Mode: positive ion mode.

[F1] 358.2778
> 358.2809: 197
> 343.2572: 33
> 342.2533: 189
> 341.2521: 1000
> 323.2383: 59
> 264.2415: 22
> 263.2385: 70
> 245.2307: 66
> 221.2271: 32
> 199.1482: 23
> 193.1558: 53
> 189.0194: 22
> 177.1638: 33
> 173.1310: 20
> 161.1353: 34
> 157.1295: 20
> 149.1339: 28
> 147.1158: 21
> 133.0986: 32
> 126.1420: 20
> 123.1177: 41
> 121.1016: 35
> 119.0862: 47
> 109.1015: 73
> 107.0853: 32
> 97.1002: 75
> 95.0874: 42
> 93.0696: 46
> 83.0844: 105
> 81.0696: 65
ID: Best ion formula, uncertain: C20H40NO2S+. A better scan would help confirm this. Confidence 0.87. RT = 7.6 min.
Peaks: 358.2809: C20H40NO2S+ precursor; 341.2521: C20H37O2S+ (loss of NH3); 245.2307: C15H33S+; 123.1177: C9H15+; 119.0862: C9H11+; 109.1015: C8H13+; 93.0696: C7H9+; 81.0696: C6H9+

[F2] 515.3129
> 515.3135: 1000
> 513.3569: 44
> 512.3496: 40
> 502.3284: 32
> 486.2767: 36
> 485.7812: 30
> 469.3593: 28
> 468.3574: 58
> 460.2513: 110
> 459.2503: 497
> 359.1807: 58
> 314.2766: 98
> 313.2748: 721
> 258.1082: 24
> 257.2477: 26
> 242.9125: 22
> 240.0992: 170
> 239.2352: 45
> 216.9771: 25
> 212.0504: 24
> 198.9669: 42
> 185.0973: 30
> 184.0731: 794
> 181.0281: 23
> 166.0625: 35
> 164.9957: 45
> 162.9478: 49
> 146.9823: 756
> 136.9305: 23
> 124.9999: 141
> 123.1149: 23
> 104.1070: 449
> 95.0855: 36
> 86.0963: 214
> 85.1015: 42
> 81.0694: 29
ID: Losses from the precursor: C4H8 to 459.2503. Small ions: 104.1070 C5H14NO+, 86.0963 C5H12N+, 85.1015 C6H13+. Commonly read as 104.1070 (choline), though other structures fit. Formula: undetermined. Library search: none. RT = 7.7 min

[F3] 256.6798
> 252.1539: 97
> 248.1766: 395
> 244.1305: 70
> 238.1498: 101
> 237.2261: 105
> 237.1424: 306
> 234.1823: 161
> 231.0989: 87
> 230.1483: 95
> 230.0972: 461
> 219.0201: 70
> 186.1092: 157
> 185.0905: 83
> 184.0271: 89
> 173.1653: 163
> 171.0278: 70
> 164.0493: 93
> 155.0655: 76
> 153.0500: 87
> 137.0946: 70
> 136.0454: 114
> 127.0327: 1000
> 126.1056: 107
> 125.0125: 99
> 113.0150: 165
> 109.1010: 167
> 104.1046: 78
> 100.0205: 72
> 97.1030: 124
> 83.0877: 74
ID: Formula: undetermined. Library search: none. RT = 7.7 min

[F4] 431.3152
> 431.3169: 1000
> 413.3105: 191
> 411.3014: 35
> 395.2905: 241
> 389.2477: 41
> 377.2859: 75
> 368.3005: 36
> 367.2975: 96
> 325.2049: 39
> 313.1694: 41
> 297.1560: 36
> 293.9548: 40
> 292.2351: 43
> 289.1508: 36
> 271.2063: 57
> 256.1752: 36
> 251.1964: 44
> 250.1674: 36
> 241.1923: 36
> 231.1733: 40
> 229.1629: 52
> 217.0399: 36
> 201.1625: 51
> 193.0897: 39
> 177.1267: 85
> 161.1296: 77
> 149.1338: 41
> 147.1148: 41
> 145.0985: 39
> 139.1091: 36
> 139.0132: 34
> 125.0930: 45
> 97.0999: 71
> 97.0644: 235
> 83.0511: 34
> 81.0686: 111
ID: The ion is C27H43O4+. RT = 7.7 min

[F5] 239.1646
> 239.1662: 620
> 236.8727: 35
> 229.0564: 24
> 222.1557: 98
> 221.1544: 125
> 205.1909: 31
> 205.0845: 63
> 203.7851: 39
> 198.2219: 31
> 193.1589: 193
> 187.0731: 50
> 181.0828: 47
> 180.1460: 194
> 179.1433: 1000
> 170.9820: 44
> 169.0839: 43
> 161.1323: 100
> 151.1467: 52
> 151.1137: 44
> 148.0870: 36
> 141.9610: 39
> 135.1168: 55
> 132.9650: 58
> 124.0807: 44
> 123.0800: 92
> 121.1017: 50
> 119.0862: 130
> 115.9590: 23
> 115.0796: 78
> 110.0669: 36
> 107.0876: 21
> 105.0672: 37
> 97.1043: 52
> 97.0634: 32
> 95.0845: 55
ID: Losses from the precursor: H2O to 221.1544, CH2O2 to 193.1589, C2H4O2 to 179.1433. Ranked ion formulas (unconfirmed): C14H23O3+ (51% of fragment height). Assuming C14H23O3+: fragment formulas: 221.1544 C14H21O2+, 193.1589 C13H21O+, 179.1433 C12H19O+, 161.1323 C12H17+, 135.1168 C10H15+, 123.0800 C8H11O+, 121.1017 C9H13+, 119.0862 C9H11+. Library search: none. RT = 7.7 min

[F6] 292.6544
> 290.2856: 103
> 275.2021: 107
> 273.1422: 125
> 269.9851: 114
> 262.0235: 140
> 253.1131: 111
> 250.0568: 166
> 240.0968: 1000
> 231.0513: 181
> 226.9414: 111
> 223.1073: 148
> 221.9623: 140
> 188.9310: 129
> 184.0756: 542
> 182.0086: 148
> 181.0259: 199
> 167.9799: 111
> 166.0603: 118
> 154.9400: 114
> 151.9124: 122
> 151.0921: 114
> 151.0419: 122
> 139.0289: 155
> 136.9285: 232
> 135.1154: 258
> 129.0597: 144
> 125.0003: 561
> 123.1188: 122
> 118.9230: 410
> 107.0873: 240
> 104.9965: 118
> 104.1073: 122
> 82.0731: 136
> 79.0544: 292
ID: Small ions: 79.0544 C6H7+. Formula: undetermined. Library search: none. RT = 7.8 min

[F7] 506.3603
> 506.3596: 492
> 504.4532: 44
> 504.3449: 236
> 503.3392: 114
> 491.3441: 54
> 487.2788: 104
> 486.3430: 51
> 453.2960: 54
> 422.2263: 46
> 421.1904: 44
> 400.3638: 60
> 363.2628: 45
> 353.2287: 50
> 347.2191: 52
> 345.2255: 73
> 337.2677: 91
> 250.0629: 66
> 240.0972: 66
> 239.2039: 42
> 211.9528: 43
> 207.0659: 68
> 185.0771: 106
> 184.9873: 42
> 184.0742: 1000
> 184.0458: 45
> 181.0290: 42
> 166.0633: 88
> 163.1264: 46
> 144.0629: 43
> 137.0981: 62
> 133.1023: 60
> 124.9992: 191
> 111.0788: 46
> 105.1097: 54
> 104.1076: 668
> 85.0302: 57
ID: Likely formula C26H52NO6P ([M+H]+, ion C26H53NO6P+). Class: Glycerophospholipids. Confidence 0.90. RT = 7.8 min.
Peaks: 506.3596: C26H53NO6P+ precursor; 184.0742: C5H15NO4P+; 166.0633: C5H13NO3P+; 124.9992: C2H6O4P+; 104.1076: C5H14NO+

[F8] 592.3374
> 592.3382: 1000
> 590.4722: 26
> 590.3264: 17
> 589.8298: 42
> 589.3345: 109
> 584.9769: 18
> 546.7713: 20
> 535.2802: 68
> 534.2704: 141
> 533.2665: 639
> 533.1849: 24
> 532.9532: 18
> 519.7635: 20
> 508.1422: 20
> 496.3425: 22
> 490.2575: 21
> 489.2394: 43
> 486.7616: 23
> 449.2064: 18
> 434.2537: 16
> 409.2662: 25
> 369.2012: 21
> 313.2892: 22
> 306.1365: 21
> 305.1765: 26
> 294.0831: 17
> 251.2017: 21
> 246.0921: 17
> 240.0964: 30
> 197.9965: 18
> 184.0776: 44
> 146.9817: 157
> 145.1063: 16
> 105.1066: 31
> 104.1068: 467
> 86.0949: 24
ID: The ion is C30H52NNaO7P+. RT = 7.8 min

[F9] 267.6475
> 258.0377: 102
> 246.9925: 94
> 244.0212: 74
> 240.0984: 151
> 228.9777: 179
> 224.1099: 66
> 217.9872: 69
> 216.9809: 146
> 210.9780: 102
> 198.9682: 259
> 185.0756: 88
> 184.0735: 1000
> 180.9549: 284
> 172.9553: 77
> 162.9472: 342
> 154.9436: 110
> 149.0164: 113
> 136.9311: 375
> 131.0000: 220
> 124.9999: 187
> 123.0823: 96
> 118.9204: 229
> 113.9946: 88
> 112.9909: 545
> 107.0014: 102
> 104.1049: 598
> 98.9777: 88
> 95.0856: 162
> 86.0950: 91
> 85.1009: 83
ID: Formula: undetermined. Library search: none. RT = 7.8 min

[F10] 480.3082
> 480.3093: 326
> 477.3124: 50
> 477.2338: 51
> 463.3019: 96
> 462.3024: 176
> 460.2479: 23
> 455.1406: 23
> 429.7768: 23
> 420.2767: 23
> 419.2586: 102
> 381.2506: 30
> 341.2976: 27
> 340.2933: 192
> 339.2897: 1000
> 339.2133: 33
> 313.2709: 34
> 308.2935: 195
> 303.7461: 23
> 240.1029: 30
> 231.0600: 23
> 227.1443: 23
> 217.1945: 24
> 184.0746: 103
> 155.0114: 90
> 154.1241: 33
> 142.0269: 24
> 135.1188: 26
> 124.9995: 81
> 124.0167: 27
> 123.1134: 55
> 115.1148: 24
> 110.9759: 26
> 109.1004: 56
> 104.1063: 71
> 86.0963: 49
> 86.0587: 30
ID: The ion is C23H47NO7P+. Class: Glycerophospholipids. A better scan would help confirm this. Confidence 0.98. RT = 8.0 min.
Peaks: 480.3093: C23H47NO7P+ precursor; 339.2897: C21H39O3+; 155.0114: C3H8O5P+; 124.9995: C2H6O4P+; 109.1004: C8H13+; 104.1063: C5H14NO+; 86.0963: C5H12N+

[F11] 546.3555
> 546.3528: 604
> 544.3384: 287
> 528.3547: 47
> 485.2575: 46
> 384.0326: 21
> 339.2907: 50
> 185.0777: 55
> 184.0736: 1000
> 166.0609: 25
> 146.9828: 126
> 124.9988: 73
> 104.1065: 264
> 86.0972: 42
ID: Tentatively the lipid LPC 20:3 (C28H52NO7P, [M+H]+). Confidence 0.69. RT = 8.0 min.
Peaks: 546.3528: C28H53NO7P+ precursor; 339.2907: C21H39O3+; 184.0736: C5H15NO4P+; 104.1065: C5H14NO+; 86.0972: C5H12N+

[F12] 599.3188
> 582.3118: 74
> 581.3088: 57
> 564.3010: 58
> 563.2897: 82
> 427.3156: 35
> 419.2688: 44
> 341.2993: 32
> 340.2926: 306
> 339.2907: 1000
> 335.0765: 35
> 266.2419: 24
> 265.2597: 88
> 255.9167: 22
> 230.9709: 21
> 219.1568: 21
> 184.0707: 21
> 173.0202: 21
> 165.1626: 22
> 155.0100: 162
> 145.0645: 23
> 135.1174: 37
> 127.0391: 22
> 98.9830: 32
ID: Likely formula C27H51O12P ([M+H]+, ion C27H52O12P+). A better scan would help confirm this. Confidence 0.91. RT = 8.0 min.
Peaks: 581.3088: C27H50O11P+ (loss of H2O); 339.2907: C21H39O3+; 155.0100: C3H8O5P+

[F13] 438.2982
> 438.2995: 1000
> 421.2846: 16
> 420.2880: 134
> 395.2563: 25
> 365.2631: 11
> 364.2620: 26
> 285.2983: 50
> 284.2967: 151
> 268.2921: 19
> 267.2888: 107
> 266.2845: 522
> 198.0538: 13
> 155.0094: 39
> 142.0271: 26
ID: Tentatively the lipid LPE O-16:1 (C21H44NO6P, [M+H]+). A better scan would help confirm this. Confidence 0.54. RT = 8.0 min.
Peaks: 438.2995: C21H45NO6P+ precursor; 420.2880: C21H43NO5P+ (loss of H2O); 395.2563: C19H40O6P+ (loss of C2H5N); 364.2620: C18H39NO4P+ (loss of C3H6O2); 266.2845: C18H36N+; 142.0271: C2H9NO4P+

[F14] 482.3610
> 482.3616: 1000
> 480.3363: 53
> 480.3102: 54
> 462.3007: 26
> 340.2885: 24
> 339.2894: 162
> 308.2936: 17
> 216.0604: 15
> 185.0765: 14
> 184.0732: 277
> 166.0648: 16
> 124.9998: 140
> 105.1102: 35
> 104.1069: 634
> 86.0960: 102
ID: Probably LPC O-16:0, C24H52NO6P, as [M+H]+. Confidence 0.74. RT = 8.0 min.
Peaks: 482.3616: C24H53NO6P+ precursor; 339.2894: C21H39O3+; 184.0732: C5H15NO4P+; 124.9998: C2H6O4P+; 104.1069: C5H14NO+; 86.0960: C5H12N+

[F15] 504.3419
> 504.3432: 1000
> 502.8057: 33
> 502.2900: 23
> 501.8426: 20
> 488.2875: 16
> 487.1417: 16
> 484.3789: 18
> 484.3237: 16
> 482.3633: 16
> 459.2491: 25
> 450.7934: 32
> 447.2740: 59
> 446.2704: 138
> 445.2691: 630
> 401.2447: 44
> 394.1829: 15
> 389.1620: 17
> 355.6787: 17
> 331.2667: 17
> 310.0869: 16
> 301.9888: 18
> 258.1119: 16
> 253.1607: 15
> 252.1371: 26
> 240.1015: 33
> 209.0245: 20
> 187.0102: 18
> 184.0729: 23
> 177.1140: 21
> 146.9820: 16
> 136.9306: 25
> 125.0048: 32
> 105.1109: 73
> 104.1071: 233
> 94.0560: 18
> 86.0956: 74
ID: Likely formula C24H52NO6P ([M+Na]+, ion C24H52NNaO6P+). Class: Glycerophospholipids. Confidence 0.81. RT = 8.0 min.
Peaks: 504.3432: C24H52NNaO6P+ precursor; 445.2691: C21H43NaO6P+ (loss of C3H9N); 252.1371: C10H23NO4P+; 104.1071: C5H14NO+; 86.0956: C5H12N+

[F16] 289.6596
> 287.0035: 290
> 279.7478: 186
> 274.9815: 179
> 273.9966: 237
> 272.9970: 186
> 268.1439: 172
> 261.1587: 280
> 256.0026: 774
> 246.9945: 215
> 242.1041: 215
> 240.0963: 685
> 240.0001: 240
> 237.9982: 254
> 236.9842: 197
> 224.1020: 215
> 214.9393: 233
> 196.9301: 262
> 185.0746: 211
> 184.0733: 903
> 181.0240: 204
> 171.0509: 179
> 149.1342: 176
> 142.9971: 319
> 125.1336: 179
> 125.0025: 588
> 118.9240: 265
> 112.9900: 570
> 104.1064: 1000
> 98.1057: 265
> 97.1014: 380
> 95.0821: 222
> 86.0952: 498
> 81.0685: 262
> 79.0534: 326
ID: Formula: undetermined. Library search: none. RT = 8.0 min

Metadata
Source: Homo sapiens
Mass spectrometer: maXis 4G
Preparation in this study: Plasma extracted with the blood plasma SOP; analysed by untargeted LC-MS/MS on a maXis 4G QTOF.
Clinical group: healthy
Material: blood plasma
Project: Nobel twin study blood plasma
MassIVE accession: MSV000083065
